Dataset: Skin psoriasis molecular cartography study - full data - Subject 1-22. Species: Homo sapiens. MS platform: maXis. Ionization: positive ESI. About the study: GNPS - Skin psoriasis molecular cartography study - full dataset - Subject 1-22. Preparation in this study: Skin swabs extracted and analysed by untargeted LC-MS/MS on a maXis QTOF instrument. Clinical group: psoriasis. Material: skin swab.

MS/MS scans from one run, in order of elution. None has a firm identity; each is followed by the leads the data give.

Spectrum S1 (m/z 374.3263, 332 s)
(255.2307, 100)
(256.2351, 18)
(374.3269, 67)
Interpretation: Tentatively bis(2-hydroxyethyl)-methyl-(2-tetradecanoyloxyethyl)azanium, CCCCCCCCCCCCCC(=O)OCC[N+](C)(CCO)CCO or a related isomer (C21H44NO4, [M]+). Estimated probability 0.60.
Possible structures for C21H44NO4 [M]+ (probability): bis(2-hydroxyethyl)-methyl-(2-tetradecanoyloxyethyl)azanium, CCCCCCCCCCCCCC(=O)OCC[N+](C)(CCO)CCO: 0.60; not listed: 0.40

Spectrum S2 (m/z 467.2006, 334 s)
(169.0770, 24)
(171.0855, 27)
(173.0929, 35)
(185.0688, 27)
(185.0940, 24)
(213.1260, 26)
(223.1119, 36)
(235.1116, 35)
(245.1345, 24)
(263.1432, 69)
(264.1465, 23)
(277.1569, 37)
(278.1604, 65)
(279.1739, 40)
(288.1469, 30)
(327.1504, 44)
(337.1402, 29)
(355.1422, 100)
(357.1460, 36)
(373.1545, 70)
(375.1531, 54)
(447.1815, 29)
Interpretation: Assigned ions: 277.1569 C14H26ClO3+, 263.1432 C16H20FO2+. Composition C25H33ClFO5+; not identified further. Estimated probability 1.00.

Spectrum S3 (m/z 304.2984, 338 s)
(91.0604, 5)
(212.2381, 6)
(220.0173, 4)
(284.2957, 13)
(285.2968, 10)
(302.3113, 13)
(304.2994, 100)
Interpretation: Composition C21H38N+; not identified further. A better scan would help confirm this.

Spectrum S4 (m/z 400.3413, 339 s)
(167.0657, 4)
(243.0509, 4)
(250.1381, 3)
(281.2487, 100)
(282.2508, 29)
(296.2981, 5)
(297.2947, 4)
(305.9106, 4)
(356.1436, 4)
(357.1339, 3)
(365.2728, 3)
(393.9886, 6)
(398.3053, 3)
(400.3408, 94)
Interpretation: Best ion formula, uncertain: C23H46NO4+. A better scan would help confirm this. Estimated probability 0.88.

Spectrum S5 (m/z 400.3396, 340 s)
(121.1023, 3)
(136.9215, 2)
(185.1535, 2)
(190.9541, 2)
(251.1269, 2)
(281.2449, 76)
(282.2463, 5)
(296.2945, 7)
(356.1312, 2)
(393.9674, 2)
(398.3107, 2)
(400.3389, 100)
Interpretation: Best ion formula, uncertain: C23H46NO4+. A better scan would help confirm this.

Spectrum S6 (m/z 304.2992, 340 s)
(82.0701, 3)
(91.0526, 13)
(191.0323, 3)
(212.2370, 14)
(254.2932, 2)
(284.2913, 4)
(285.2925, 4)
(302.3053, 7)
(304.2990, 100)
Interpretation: Composition C21H38N+; not identified further. A better scan would help confirm this.

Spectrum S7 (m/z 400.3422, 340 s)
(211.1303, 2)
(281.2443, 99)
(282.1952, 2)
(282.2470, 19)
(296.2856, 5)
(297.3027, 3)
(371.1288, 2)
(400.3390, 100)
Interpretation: Best ion formula, uncertain: C23H46NO4+. A better scan would help confirm this. Some main peaks are unassigned, so the spectrum may be mixed.

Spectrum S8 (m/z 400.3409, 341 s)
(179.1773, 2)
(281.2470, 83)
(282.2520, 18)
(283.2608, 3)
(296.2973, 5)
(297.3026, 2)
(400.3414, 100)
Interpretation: Best ion formula, uncertain: C23H46NO4+. A better scan would help confirm this. Estimated probability 0.88.

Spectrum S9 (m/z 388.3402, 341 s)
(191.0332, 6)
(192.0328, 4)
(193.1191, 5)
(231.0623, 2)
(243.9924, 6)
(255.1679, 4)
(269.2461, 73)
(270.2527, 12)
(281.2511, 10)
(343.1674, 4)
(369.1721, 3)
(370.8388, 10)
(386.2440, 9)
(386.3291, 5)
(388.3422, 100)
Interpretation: Composition C22H46NO4+; not identified further. A better scan would help confirm this. Estimated probability 0.97.

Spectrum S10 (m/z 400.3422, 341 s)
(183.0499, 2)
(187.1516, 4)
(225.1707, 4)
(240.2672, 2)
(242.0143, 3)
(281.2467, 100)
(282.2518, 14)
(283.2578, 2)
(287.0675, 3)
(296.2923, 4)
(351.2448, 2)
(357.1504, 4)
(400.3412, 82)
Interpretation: Best ion formula, uncertain: C23H46NO4+. A better scan would help confirm this. Estimated probability 0.88.

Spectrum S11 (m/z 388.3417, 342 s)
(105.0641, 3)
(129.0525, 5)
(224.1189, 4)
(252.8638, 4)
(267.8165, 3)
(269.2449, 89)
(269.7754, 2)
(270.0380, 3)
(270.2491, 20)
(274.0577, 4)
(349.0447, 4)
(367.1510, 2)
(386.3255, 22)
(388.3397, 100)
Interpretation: Composition C22H46NO4+; not identified further. A better scan would help confirm this.

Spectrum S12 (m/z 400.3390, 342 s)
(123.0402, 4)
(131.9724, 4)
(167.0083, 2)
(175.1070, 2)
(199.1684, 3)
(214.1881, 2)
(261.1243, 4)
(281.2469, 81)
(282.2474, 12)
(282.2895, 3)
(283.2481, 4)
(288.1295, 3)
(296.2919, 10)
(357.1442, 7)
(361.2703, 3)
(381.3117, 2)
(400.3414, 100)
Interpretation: Best ion formula, uncertain: C23H46NO4+. A better scan would help confirm this. Estimated probability 0.87.

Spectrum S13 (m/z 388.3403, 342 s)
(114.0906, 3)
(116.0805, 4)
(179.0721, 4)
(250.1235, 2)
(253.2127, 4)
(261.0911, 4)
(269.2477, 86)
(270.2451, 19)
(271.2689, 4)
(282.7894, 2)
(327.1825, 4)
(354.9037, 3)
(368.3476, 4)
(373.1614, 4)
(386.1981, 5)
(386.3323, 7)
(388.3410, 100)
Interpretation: Composition C22H46NO4+; not identified further. A better scan would help confirm this. Estimated probability 0.97.

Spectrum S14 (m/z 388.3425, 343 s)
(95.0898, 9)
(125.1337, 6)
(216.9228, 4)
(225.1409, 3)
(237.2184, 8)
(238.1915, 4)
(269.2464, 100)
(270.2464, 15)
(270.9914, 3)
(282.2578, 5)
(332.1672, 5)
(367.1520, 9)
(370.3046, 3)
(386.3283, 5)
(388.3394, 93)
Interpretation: Composition C22H46NO4+; not identified further. A better scan would help confirm this. Estimated probability 0.97.

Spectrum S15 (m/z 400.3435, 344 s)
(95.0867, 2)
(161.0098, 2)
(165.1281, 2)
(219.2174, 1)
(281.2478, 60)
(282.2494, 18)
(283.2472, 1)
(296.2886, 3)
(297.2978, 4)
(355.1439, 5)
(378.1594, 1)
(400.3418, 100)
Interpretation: Best ion formula, uncertain: C23H46NO4+. A better scan would help confirm this. Estimated probability 0.88.
